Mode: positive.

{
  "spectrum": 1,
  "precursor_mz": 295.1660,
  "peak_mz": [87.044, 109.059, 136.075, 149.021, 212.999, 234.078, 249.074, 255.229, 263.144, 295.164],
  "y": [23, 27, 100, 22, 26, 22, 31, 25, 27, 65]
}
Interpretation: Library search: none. No formula scored well. Low-mass fragments fit 87.044 C4H7O2+. Observed at 2.3 min.

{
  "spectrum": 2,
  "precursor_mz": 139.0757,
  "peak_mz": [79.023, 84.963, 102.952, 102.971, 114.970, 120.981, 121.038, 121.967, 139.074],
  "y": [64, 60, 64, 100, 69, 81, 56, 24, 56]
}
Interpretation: Tentative composition C8H11O2+. Observed at 0.9 min.

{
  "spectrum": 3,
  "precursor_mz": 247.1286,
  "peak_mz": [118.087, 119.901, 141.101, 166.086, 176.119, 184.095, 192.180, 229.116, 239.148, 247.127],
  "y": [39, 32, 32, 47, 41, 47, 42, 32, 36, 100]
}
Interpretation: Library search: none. No formula scored well. Neutral losses: H2O to 229.116. Low-mass fragments fit 118.087 C5H12NO2+. Observed at 0.8 min.

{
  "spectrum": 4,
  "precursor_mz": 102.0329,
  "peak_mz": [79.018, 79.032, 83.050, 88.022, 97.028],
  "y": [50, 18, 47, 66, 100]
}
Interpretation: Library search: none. No formula scored well. Observed at 1.7 min.

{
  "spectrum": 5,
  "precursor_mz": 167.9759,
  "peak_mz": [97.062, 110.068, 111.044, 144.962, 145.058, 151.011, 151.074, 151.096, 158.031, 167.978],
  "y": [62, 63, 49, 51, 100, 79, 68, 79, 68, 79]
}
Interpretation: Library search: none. No formula scored well. Observed at 1.5 min.

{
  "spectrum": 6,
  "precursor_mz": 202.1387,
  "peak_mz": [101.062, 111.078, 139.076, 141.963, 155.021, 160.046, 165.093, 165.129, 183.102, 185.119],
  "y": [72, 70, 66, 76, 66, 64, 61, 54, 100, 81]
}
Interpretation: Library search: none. No formula scored well. Observed at 2.2 min.

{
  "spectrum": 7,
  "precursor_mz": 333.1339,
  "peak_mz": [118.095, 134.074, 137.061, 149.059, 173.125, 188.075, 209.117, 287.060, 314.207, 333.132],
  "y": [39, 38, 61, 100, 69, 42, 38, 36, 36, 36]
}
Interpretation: Tentative composition C18H21O6+. A better scan would help confirm this. Some main peaks are unassigned, so the spectrum may be mixed. Observed at 2.2 min.

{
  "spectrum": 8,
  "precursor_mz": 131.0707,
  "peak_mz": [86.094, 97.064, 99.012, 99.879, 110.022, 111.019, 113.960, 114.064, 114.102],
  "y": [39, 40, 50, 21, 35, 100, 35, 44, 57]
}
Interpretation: Tentative composition C6H11O3+. Some main peaks are unassigned, so the spectrum may be mixed. Observed at 1.0 min.

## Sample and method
Sample origin: Homo sapiens
MS platform: maXis
Study design: Skin swabs from a single volunteer were collected at psoriasis lesions and at nearby healthy skin to compare skin metabolites. The design is a pilot observational comparison of lesional versus healthy skin, with blanks and empty swabs.
Material: skin swab
Extract: ethanol-water (1:1)
Method: C18 reverse phase, ESI positive, maXis
Clinical group: psoriasis
Dataset: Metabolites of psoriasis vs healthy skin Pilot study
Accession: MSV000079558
